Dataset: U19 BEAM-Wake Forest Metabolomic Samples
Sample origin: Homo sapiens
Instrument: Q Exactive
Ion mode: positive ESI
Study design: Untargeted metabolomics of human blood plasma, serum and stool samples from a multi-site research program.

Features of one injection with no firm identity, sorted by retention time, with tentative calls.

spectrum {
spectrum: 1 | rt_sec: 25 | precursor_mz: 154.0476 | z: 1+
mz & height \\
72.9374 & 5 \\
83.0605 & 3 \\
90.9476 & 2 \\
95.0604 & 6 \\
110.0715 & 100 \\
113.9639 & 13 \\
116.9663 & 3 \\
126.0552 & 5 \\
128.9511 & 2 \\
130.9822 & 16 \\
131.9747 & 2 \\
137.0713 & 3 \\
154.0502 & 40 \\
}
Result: The ion is C5H9NNaO3+. This ion alone may not settle the call.

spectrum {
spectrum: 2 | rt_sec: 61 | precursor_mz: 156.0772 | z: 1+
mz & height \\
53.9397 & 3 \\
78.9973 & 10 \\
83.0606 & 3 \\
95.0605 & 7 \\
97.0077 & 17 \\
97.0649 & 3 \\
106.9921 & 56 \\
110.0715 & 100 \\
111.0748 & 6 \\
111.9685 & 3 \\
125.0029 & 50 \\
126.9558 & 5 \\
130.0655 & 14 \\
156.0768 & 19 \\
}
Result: Best structure, with high confidence: histidine, NC(Cc1c[nH]cn1)C(=O)O (C6H9N3O2, [M+H]+). Some main peaks are unassigned, so the spectrum may be mixed.

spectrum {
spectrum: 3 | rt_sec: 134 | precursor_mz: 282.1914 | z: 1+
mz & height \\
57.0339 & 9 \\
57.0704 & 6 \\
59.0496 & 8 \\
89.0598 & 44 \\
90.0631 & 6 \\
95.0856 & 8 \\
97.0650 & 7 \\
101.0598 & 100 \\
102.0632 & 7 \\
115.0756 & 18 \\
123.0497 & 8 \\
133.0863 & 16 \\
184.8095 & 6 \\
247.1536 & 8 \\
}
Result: [M+NH4]+ of C12H24O6; best candidate, uncertain: 18-Crown-6, C1COCCOCCOCCOCCOCCO1. (p = 0.57).
Peak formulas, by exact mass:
m/z 57.0339 C3H5O+
m/z 57.0704 C4H9+
m/z 59.0496 C3H7O+
m/z 89.0598 C4H9O2+
m/z 95.0856 C7H11+
m/z 97.0650 C6H9O+
m/z 101.0598 C5H9O2+
m/z 115.0756 C6H11O2+
m/z 133.0863 C6H13O3+
m/z 247.1536 C12H23O5+ (loss of H2O + NH3)
Possible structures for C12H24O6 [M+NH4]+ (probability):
0.57 18-Crown-6, C1COCCOCCOCCOCCOCCO1
0.04 15-methyl-1,4,7,10,13-pentaoxacyclohexadecan-15-ol, CC1(O)COCCOCCOCCOCCOC1
0.03 CC(=O)CCOCCOCCOCCOCCO
0.36 none of these

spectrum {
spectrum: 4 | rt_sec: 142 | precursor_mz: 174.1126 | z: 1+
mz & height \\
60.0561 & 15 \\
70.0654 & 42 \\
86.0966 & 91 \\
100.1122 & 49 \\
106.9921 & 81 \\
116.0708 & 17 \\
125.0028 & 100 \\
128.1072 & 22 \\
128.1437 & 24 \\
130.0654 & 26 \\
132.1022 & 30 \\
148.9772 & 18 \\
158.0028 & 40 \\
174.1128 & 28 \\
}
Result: Ion formula probably C8H16NO3+. This scan alone may not settle the call.

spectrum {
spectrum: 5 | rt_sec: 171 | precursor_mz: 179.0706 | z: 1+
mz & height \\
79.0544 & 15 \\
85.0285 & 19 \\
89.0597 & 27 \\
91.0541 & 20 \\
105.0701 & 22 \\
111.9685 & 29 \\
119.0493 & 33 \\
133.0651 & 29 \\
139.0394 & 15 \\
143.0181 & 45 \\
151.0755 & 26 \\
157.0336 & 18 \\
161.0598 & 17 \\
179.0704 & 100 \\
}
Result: Losses from the precursor: CO to 151.0755, CH2O2 to 133.0651, C2H4O2 to 119.0493, C2H2O3 to 105.0701. By mass alone: 151.0755 C9H11O2+, 139.0394 C7H7O3+, 105.0701 C8H9+, 91.0541 C7H7+, 85.0285 C4H5O2+, 79.0544 C6H7+.

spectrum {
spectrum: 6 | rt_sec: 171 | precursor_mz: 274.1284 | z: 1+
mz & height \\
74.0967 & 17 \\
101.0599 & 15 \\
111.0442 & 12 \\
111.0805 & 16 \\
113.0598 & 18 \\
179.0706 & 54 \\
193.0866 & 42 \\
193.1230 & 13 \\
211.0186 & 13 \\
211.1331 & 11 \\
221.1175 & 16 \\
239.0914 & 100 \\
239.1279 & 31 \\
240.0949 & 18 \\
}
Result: C12H20NO6+; most likely C12H16O6 as [M+NH4]+. No structure assigned. This scan alone may not settle the call. (p = 0.87).
Peak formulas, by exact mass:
m/z 101.0599 C5H9O2+
m/z 111.0442 C6H7O2+
m/z 111.0805 C7H11O+
m/z 113.0598 C6H9O2+
m/z 179.0706 C10H11O3+ (loss of C2H9NO3)
m/z 193.0866 C11H13O3+ (loss of CH7NO3)
m/z 239.0914 C12H15O5+ (loss of H2O + NH3)
Possible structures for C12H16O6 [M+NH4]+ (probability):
0.07 CCC(O)c1oc(CCC(=O)O)c(C(=O)O)c1C
0.03 Paralactonic acid D, CC1C=C(CCC(=O)O)C(=O)OC1CCC(=O)O
0.90 none of these

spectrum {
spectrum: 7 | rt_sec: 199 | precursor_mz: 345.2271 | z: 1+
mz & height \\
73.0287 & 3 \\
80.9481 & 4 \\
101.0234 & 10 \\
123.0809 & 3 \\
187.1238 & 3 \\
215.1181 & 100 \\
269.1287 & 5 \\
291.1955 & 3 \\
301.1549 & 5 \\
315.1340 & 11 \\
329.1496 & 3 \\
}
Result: The ion is C18H33O6+. This scan alone may not settle the call. Some main peaks are unassigned, so the spectrum may be mixed.

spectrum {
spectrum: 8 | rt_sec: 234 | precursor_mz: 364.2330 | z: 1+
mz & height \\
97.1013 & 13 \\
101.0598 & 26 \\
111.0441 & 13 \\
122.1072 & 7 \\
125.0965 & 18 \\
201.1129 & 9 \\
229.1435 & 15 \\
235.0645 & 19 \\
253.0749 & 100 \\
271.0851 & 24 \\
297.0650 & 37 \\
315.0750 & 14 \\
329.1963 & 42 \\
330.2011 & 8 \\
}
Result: Ion formula probably C17H34NO7+. This ion alone may not settle the call. Some main peaks are unassigned, so the spectrum may be mixed.

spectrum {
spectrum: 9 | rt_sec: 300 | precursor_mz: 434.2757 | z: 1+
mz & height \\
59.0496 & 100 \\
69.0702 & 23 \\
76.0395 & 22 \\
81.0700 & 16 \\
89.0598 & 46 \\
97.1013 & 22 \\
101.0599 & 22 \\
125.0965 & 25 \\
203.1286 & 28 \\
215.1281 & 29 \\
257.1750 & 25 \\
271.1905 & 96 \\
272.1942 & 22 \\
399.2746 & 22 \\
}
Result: Ranked ion formulas (unconfirmed): C21H40NO8+ (score 0.48, explains 84%). By mass alone: 125.0965 C8H13O+, 101.0599 C5H9O2+, 97.1013 C7H13+, 89.0598 C4H9O2+, 81.0700 C6H9+, 76.0395 C2H6NO2+, 69.0702 C5H9+, 59.0496 C3H7O+.

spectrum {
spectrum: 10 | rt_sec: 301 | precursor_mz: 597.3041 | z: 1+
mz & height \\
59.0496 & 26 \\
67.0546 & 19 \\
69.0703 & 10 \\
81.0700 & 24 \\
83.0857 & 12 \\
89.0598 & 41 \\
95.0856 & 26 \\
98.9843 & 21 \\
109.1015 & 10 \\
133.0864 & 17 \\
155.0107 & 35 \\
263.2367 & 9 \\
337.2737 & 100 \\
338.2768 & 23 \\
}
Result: Probably LPI 18:2, C27H49O12P, as [M+H]+. (p = 0.74).
Peak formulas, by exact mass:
m/z 59.0496 C3H7O+
m/z 67.0546 C5H7+
m/z 69.0703 C5H9+
m/z 81.0700 C6H9+
m/z 83.0857 C6H11+
m/z 89.0598 C4H9O2+
m/z 95.0856 C7H11+
m/z 98.9843 H4O4P+
m/z 109.1015 C8H13+
m/z 133.0864 C6H13O3+
m/z 155.0107 C3H8O5P+
m/z 263.2367 C18H31O+
m/z 337.2737 C21H37O3+

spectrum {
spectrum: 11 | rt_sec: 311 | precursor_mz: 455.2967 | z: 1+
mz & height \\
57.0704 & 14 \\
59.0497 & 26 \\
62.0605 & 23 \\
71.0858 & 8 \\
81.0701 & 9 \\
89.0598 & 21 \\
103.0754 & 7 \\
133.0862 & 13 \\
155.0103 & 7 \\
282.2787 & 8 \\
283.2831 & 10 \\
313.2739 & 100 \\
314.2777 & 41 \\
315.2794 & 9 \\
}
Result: Probably LPE 16:0, C21H44NO7P, as [M+H]+. The selected precursor is its M+1 isotope peak. (p = 0.71)
